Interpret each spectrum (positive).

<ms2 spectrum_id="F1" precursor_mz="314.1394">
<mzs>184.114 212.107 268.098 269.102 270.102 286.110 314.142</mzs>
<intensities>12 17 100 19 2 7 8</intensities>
<assignment>"" "C14H14NO+" "C16H14NO3+" "" "" "" ""</assignment>
</ms2>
[M+H]+ of C18H19NO4, probably Coumarin 314, CCOC(=O)c1cc2cc3c4c(c2oc1=O)CCCN4CCC3. Class: Coumarins and derivatives. A better scan would help confirm this. Eluted at 4.8 min.
Chance of each structure for C18H19NO4 [M+H]+: Coumarin 314, CCOC(=O)c1cc2cc3c4c(c2oc1=O)CCCN4CCC3 88% | something else 12%

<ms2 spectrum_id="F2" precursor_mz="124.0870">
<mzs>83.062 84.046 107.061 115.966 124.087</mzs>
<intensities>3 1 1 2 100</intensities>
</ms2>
Composition C6H10N3+; not identified further. Eluted at 8.6 min.

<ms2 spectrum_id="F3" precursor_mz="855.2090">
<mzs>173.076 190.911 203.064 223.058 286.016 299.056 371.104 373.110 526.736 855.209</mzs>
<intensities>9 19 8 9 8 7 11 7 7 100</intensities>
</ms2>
Ion formula probably C42H40NaO18+. Eluted at 9.2 min.

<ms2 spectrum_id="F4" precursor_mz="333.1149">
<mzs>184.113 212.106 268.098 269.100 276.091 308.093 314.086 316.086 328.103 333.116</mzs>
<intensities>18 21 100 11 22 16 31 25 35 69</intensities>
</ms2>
Reads as metal adduct ion. Eluted at 4.9 min.

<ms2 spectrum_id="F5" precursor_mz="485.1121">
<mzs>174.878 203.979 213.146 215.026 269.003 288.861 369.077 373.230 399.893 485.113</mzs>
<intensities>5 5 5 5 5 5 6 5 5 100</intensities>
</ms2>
Composition C23H21F3N2NaO3S+; not identified further. Another ion of the same compound would help confirm this. Eluted at 6.8 min.

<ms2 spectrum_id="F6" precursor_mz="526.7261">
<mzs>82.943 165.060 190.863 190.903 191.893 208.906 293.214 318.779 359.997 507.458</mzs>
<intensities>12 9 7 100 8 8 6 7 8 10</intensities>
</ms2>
Reads as inorganic or metal-containing ion. Eluted at 9.2 min.

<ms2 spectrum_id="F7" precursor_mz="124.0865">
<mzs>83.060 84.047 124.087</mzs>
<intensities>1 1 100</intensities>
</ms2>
Composition C6H10N3+; not identified further. A better scan would help confirm this. Eluted at 8.7 min.

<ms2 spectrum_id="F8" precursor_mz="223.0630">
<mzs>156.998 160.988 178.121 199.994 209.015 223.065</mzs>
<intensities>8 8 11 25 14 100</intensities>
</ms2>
Reads as siloxane background ion. A better scan would help confirm this. Eluted at 4.2 min.

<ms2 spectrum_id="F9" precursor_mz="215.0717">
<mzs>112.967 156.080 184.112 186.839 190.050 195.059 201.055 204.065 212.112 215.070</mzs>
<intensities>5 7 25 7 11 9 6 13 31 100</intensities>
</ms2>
Unassigned. Eluted at 4.9 min.

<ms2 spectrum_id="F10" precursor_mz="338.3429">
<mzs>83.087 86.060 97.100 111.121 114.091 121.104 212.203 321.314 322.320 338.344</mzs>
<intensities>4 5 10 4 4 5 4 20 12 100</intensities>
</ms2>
Unassigned. Eluted at 8.2 min.

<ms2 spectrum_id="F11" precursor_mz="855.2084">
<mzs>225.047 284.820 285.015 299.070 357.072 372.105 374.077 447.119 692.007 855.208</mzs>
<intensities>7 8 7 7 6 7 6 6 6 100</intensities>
<assignment>"" "" "" "C20H11O3+" "C20H14NaO5+" "C16H20O10+•" "C22H14O6+•" "C27H20NaO5+" "" "precursor"</assignment>
</ms2>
Ion formula probably C42H40NaO18+. A better scan would help confirm this. Eluted at 9.3 min.

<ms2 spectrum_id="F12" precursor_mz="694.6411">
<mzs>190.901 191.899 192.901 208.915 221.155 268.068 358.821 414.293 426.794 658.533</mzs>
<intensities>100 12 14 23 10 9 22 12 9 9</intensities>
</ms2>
Reads as inorganic or metal-containing ion. Eluted at 9.3 min.

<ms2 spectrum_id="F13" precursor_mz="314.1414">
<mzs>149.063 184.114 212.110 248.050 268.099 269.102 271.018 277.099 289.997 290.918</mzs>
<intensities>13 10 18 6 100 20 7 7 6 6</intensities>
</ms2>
Losses from the precursor: C2H6O to 268.099. Ranked ion formulas (unconfirmed): C15H24NO4S+, score 0.21. Eluted at 4.8 min.

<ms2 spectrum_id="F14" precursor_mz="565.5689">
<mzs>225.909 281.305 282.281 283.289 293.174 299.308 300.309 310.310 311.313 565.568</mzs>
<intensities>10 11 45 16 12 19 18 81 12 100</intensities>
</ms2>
Ion formula probably C36H73N2O2+. A better scan would help confirm this. Eluted at 8.6 min.

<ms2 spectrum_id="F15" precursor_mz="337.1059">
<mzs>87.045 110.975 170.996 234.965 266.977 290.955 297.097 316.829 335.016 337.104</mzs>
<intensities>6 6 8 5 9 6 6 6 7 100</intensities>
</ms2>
Ion formula probably C18H18NaO5+. A better scan would help confirm this. Eluted at 5.2 min.
